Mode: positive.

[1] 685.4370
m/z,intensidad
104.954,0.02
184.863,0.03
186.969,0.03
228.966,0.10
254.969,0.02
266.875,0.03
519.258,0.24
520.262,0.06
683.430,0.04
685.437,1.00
Ion formula C42H63NaO4P+; adduct and structure open. This ion alone may not settle the call. Retention 6.5 min.

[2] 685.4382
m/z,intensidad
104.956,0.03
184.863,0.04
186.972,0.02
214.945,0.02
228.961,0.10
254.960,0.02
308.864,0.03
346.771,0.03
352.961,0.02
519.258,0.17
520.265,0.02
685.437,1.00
Ion formula probably C42H63NaO4P+. This ion alone may not settle the call. Retention 6.5 min.

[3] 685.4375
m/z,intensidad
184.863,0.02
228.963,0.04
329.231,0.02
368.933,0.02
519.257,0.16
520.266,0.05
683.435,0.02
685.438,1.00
Ion formula C42H63NaO4P+; adduct and structure open. This ion alone may not settle the call. Retention 6.5 min.

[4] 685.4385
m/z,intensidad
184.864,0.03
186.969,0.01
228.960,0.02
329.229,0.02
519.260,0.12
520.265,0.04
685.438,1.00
Ion formula probably C42H63NaO4P+. This ion alone may not settle the call. Retention 6.5 min.

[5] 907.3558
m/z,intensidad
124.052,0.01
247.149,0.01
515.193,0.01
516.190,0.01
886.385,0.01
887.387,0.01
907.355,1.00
Ion formula probably C42H60NaO20+. This scan alone may not settle the call. (p = 0.70). Retention 6.6 min.
Fragment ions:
- 124.052 C7H8O2+•
- 247.149 C19H19+
- 907.355 C42H60NaO20+ (precursor)

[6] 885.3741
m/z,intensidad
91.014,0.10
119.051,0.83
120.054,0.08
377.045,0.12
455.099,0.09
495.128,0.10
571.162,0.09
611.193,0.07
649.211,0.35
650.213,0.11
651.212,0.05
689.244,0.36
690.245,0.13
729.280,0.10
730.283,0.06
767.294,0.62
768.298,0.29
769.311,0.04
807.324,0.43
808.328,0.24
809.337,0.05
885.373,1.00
Ion formula probably C42H61O20+. This ion alone may not settle the call. Retention 6.6 min.

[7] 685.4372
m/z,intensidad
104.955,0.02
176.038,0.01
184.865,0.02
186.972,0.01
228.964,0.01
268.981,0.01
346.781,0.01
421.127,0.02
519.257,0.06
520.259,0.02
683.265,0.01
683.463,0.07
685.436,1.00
Ion formula probably C42H63NaO4P+. This ion alone may not settle the call. Retention 6.8 min.

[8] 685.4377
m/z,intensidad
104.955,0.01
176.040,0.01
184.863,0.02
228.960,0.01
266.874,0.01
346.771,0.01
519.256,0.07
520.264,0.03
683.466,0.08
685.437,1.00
Ion formula probably C42H63NaO4P+. This ion alone may not settle the call. Retention 6.9 min.

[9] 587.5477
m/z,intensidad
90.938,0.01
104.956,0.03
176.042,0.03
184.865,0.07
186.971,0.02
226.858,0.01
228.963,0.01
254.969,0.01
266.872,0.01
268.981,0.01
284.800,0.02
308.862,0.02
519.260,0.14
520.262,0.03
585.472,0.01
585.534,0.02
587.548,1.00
Reads as inorganic or metal-containing ion. This scan alone may not settle the call. (p = 0.78). Retention 6.9 min.

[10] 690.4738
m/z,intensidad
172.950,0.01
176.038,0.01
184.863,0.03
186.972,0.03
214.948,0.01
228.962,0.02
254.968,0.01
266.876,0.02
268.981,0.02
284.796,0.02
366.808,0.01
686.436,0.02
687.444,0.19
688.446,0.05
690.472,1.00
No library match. Ranked ion formulas (unconfirmed): C36H69NO9P+ (46% of fragment height). Retention 7.1 min.

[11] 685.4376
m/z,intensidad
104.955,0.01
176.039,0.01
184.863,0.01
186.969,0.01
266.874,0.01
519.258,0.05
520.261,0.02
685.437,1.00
Ion formula probably C42H63NaO4P+. This ion alone may not settle the call. Retention 7.3 min.

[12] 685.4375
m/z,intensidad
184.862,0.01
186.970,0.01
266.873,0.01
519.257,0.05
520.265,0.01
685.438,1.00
Ion formula probably C42H63NaO4P+. This ion alone may not settle the call. Retention 7.3 min.

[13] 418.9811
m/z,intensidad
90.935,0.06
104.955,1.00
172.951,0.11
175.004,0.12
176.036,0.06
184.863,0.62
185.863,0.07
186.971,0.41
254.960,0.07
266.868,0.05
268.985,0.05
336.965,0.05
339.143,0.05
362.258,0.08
Reads as inorganic or metal-containing ion. (p = 0.80). Retention 7.4 min.

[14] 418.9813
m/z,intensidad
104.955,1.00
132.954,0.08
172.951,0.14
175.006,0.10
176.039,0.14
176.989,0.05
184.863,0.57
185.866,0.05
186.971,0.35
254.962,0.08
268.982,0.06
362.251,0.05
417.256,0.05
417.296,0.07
Reads as inorganic or metal-containing ion. (p = 0.80). Retention 7.5 min.

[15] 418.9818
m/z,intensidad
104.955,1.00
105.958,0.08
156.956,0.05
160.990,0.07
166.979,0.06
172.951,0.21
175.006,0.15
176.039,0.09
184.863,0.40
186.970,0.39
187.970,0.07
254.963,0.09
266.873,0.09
Reads as inorganic or metal-containing ion. (p = 0.80). Retention 7.5 min.

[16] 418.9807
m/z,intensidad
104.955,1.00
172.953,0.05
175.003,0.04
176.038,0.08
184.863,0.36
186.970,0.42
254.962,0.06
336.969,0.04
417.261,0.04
Reads as inorganic or metal-containing ion. (p = 0.80). Retention 7.7 min.

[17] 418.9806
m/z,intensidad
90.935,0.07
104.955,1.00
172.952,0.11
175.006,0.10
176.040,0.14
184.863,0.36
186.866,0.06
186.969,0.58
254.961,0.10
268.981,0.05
Reads as inorganic or metal-containing ion. (p = 0.80). Retention 7.7 min.

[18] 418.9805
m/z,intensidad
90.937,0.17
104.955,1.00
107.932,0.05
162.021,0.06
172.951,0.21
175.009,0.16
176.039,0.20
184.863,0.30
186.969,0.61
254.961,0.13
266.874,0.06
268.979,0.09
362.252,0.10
Reads as inorganic or metal-containing ion. (p = 0.80). Retention 7.7 min.

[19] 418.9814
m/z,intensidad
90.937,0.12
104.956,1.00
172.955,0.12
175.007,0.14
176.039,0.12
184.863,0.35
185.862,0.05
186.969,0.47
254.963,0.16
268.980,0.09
Reads as inorganic or metal-containing ion. (p = 0.80). Retention 7.8 min.

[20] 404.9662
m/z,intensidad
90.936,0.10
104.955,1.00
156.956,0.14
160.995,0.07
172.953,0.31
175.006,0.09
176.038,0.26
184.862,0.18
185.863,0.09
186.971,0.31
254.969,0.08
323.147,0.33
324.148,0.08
Reads as inorganic or metal-containing ion. (p = 0.80). Retention 8.0 min.

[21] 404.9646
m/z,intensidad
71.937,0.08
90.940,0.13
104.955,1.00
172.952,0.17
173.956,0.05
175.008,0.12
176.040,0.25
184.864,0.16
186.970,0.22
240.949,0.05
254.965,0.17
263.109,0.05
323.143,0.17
Reads as inorganic or metal-containing ion. (p = 0.80). Retention 8.1 min.

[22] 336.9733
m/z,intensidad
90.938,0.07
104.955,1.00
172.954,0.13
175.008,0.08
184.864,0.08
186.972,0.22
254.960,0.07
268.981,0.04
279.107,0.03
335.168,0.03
Reads as inorganic or metal-containing ion. (p = 0.80). Retention 8.1 min.

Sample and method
Source: Paenibacillus
Mass spectrometer: impact HD
This injection: time: 96 h; treatment: no additive; material: bacterial culture extract; medium: BHI
Dataset: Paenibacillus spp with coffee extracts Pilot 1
Keywords: Paenibacillus, Coffee
